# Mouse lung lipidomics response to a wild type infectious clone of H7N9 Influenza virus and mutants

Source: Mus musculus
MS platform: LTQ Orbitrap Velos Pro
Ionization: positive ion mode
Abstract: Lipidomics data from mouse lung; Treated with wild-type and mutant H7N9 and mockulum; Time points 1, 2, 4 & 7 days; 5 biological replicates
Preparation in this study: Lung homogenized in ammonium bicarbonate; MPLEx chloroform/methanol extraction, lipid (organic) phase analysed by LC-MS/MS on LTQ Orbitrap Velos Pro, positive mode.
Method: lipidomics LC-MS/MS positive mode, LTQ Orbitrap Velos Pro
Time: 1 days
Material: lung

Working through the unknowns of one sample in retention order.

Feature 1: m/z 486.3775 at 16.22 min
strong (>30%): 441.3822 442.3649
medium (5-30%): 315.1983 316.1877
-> Ion formula C27H52NO6+; adduct and structure open. This scan alone may not settle the call.

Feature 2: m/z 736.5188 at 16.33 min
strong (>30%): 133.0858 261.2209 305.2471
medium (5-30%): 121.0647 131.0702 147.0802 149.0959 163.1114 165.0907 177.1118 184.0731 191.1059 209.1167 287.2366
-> C38H74NO12+; most likely C38H70O12 as [M+NH4]+. No structure assigned.
Ranked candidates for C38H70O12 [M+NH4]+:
CCCCCCCCCCc1ccc(OCCOCCOCCOCCOCCOCCOCCOCCOCCOCCOCCO)cc1 (in silico) 0.21
something else 0.79
Fragment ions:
121.0647 C8H9O+
131.0702 C6H11O3+
133.0858 C6H13O3+
147.0802 C10H11O+
149.0959 C10H13O+
163.1114 C11H15O+
165.0907 C10H13O2+
177.1118 C8H17O4+
191.1059 C12H15O2+
209.1167 C12H17O3+
261.2209 C18H29O+
287.2366 C20H31O+
305.2471 C20H33O2+

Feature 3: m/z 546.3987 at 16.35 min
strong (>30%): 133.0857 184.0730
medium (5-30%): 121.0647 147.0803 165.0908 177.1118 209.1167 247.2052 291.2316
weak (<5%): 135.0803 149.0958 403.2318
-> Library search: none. No confident formula. Low-mass fragments fit 133.0857 C6H13O3+, 121.0647 C8H9O+. Possible markers: 133.0857 (polyethylene glycol unit).

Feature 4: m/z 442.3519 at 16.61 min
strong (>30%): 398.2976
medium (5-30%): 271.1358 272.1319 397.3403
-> Ion formula C25H48NO5+; adduct and structure open. This scan alone may not settle the call. Some main peaks are unassigned, so the spectrum may be mixed.

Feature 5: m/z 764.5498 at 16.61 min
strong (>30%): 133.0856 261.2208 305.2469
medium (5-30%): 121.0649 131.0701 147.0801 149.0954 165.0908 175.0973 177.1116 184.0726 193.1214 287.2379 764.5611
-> C40H78NO12+; most likely C40H74O12 as [M+NH4]+. No structure assigned. Likely class: Phenol ethers.
Fragment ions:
121.0649 C8H9O+
131.0701 C6H11O3+
133.0856 C6H13O3+
147.0801 C10H11O+
149.0954 C10H13O+
165.0908 C10H13O2+
175.0973 C8H15O4+
177.1116 C8H17O4+
184.0726 C9H12O4+•
193.1214 C12H17O2+
261.2208 C18H29O+
287.2379 C20H31O+
305.2469 C20H33O2+

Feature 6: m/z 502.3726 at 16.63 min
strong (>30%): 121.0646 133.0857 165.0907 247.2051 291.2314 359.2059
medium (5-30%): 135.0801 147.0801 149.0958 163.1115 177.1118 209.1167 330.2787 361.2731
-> [M+NH4]+ of C27H48O7; a weak lead is CCCCCCCCCc1ccc(OCCOCCOCCOCCOCCOCCO)cc1 or something close to it. Likely class: Benzene and substituted derivatives.
Ranked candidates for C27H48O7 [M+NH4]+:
CCCCCCCCCc1ccc(OCCOCCOCCOCCOCCOCCO)cc1 0.20
CCCCCCC(C)(C)c1ccc(OCCOCCOCCOCCOCCOCCO)cc1 0.20
CCC(C)CCC(CC)c1ccc(OCCOCCOCCOCCOCCOCCO)cc1 0.04
something else 0.56
Fragment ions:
121.0646 C8H9O+
135.0801 C9H11O+
147.0801 C10H11O+
149.0958 C10H13O+
163.1115 C11H15O+
165.0907 C10H13O2+
209.1167 C12H17O3+
247.2051 C17H27O+
359.2059 C18H31O7+ (loss of C9H21N)

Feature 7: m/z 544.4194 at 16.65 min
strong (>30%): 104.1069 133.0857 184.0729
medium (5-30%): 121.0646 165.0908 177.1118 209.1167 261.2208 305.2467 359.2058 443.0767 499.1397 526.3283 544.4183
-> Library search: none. No confident formula. Low-mass fragments fit 133.0857 C6H13O3+, 121.0646 C8H9O+, 104.1069 C5H14NO+. Possible markers: 133.0857 (polyethylene glycol unit), 104.1069 (choline).

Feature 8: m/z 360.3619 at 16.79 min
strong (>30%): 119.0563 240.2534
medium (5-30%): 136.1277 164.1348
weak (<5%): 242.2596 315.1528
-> Ion formula C25H46N+; adduct and structure open. This scan alone may not settle the call. Some main peaks are unassigned, so the spectrum may be mixed.

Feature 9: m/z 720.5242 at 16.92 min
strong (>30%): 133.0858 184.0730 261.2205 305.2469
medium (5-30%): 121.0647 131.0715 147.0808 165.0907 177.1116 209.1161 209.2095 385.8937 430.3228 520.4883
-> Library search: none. No confident formula. Low-mass fragments fit 133.0858 C6H13O3+, 121.0647 C8H9O+. Possible markers: 133.0858 (polyethylene glycol unit).

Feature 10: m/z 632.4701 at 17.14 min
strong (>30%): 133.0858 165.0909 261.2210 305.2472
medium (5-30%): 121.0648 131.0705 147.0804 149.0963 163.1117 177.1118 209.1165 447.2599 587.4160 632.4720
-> C34H66NO9+; most likely C34H62O9 as [M+NH4]+. No structure assigned.
Ranked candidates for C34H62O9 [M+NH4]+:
CCCCCCCCCCc1ccc(OCCOCCOCCOCCOCCOCCOCCOCCOCC)cc1 (in silico) 0.08
CC(C)(C)CC(C)(C)CC(C)(C)c1ccc(OCCOCCOCCOCCOCCOCCOCCOCCO)cc1 (in silico) 0.03
something else 0.89
Fragment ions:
121.0648 C8H9O+
131.0705 C6H11O3+
147.0804 C10H11O+
149.0963 C10H13O+
163.1117 C11H15O+
165.0909 C10H13O2+
209.1165 C12H17O3+
261.2210 C18H29O+
305.2472 C20H33O2+
447.2599 C22H39O9+ (loss of C12H27N)
587.4160 C32H59O9+ (loss of C2H7N)
632.4720 C34H66NO9+ precursor

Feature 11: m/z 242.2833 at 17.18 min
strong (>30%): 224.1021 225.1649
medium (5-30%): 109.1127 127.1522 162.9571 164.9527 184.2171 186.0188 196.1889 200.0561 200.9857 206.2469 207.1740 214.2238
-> Best ion formula, uncertain: C16H36N+.

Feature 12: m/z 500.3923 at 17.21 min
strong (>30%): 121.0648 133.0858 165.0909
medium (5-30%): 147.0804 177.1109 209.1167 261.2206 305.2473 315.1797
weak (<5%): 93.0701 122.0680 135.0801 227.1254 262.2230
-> C28H54NO6+; most likely C28H50O6 as [M+NH4]+. No structure assigned.
Ranked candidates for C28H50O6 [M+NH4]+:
CCCCCCCCCCCCc1ccc(OCCOCCOCCOCCOCCO)cc1 0.49
something else 0.51
Fragment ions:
121.0648 C8H9O+
135.0801 C9H11O+
147.0804 C10H11O+
165.0909 C10H13O2+
209.1167 C12H17O3+
261.2206 C18H29O+
315.1797 C16H27O6+ (loss of C12H27N)

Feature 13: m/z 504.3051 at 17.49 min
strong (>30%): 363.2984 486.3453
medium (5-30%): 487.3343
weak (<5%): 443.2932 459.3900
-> Ion formula C25H47NO7P+; adduct and structure open. This scan alone may not settle the call. Some main peaks are unassigned, so the spectrum may be mixed.

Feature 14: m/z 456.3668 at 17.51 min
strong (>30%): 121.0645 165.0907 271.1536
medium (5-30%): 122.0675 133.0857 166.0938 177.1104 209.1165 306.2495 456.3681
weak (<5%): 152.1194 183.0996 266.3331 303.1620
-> C26H50NO5+; most likely C26H46O5 as [M+NH4]+. No structure assigned.
Ranked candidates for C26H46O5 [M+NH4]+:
CCCCCCCCCCCCc1ccc(OCCOCCOCCOCCO)cc1 (in silico) 0.16
something else 0.84
Fragment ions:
121.0645 C8H9O+
165.0907 C10H13O2+
209.1165 C12H17O3+
271.1536 C14H23O5+ (loss of C12H27N)
456.3681 C26H50NO5+ precursor

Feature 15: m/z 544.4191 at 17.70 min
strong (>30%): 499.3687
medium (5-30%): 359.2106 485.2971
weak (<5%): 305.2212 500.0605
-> Ion formula C30H58NO7+; adduct and structure open. This scan alone may not settle the call. Some main peaks are unassigned, so the spectrum may be mixed.

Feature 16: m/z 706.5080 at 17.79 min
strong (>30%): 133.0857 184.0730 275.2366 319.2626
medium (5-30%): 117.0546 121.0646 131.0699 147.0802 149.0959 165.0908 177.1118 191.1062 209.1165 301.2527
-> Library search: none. No confident formula. Low-mass fragments fit 149.0959 C10H13O+, 133.0857 C6H13O3+, 121.0646 C8H9O+, 117.0546 C5H9O3+. Possible markers: 133.0857 (polyethylene glycol unit).

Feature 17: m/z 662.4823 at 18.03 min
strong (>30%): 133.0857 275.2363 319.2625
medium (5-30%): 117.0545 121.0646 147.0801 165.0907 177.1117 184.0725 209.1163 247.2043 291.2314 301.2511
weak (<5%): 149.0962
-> Best ion formula, uncertain: C35H68NO10+.
Fragment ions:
117.0545 C5H9O3+
121.0646 C8H9O+
147.0801 C10H11O+
149.0962 C10H13O+
165.0907 C10H13O2+
209.1163 C12H17O3+
275.2363 C19H31O+
291.2314 C19H31O2+
301.2511 C21H33O+
319.2625 C21H35O2+

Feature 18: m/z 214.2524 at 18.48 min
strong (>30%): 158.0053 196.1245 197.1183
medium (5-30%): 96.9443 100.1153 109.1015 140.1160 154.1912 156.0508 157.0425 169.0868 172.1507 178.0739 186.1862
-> Best ion formula, uncertain: C14H32N+. Some main peaks are unassigned, so the spectrum may be mixed.

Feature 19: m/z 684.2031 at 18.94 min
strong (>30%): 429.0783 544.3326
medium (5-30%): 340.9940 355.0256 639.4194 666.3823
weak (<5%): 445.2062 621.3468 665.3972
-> Reads as siloxane background ion. This scan alone may not settle the call.

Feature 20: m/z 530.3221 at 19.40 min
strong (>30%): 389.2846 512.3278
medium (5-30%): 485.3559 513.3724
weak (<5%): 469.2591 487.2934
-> Ion formula C27H49NO7P+; adduct and structure open. This scan alone may not settle the call. Some main peaks are unassigned, so the spectrum may be mixed.

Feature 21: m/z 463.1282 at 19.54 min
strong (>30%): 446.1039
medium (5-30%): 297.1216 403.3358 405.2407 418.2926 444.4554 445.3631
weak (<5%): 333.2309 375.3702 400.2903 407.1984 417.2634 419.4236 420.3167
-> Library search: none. Tentative formulas, best first: C28H19N2O5+ 0.33; C16H23N4O12+ 0.17. Mass differences fit NH3 to 446.1039.

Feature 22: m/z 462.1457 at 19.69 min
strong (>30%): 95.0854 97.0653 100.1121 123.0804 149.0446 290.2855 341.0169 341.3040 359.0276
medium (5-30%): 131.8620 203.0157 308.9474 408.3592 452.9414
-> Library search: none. No confident formula. Low-mass fragments fit 123.0804 C8H11O+, 100.1121 C6H14N+, 97.0653 C6H9O+, 95.0854 C7H11+.

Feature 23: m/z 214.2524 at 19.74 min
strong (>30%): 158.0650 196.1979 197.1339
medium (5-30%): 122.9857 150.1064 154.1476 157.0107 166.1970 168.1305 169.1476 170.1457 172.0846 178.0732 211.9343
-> Best ion formula, uncertain: C14H32N+. Some main peaks are unassigned, so the spectrum may be mixed.

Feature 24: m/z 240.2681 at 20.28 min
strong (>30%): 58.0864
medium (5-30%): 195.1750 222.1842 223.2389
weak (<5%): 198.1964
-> Best ion formula, uncertain: C16H34N+. Some main peaks are unassigned, so the spectrum may be mixed.

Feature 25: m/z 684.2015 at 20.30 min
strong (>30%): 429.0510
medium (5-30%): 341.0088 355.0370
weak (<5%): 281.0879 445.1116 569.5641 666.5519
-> Reads as siloxane background ion. This scan alone may not settle the call.

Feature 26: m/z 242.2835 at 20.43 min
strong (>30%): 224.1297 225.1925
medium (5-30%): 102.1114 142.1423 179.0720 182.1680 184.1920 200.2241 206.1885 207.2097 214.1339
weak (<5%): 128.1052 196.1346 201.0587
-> Best ion formula, uncertain: C16H36N+. Some main peaks are unassigned, so the spectrum may be mixed.

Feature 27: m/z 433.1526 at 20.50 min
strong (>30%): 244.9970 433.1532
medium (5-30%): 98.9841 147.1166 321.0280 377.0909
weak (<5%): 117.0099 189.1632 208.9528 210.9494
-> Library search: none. No confident formula. Mass differences fit C4H8 to 377.0909. Low-mass fragments fit 147.1166 C11H15+.

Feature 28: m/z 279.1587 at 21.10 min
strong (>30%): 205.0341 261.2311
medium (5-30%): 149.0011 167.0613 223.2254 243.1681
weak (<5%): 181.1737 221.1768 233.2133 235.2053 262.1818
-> Ion formula C16H23O4+; adduct and structure open. This scan alone may not settle the call. Some main peaks are unassigned, so the spectrum may be mixed.

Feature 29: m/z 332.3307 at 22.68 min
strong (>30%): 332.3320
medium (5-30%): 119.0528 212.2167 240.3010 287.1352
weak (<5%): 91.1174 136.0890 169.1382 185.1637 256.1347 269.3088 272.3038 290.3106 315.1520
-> Ion formula C23H42N+; adduct and structure open. This scan alone may not settle the call.
